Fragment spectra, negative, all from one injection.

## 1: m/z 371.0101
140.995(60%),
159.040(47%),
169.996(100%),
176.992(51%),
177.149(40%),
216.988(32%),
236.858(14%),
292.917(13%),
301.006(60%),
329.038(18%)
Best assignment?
Tentative formulas, best first: C14H12ClN2O6S- (48% of fragment height). Retention 29.4 min. Collision energy 40.

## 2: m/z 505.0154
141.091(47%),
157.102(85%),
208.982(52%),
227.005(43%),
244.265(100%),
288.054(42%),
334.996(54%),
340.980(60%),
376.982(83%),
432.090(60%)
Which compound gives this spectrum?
Unassigned. Retention 29.4 min. Collision energy 20.

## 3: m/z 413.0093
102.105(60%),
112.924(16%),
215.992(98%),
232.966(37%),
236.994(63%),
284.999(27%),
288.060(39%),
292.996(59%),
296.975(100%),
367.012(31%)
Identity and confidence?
Tentative formulas, best first: C10H15N4O8P2S- (68% of fragment height). Retention 29.5 min. Collision energy 20.

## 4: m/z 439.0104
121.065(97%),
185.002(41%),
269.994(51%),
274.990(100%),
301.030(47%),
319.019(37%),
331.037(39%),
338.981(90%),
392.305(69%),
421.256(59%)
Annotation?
No confident match or formula. Retention 29.5 min. Collision energy 20.

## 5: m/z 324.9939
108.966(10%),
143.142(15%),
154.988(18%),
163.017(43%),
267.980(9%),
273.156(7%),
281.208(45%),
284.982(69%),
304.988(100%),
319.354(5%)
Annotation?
Ion C12H3F6O4-, likely [M-H]- of C12H4F6O4; structure open. Much of the strong signal is not assigned to this ion. Retention 29.5 min. Collision energy 20.

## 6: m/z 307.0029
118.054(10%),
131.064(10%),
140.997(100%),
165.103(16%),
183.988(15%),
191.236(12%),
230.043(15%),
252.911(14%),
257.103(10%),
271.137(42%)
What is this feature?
Best ion formula, uncertain: C12H7N2O6S-. Retention 29.8 min. Collision energy 40.

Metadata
MS platform: Agilent 6560 Ion Mobility
Method: negative mode, DDA, reversed phase lipidomics
Run type: pooled QC
Sample: chromatography: Reversed phase; Thermo Hypersil GOLD aQ (100 x 2.1mm,1.9um); material: Kidney
Project: Hypertonic stress promotes intracellular lipid accumulation via glutamine anaplerosis
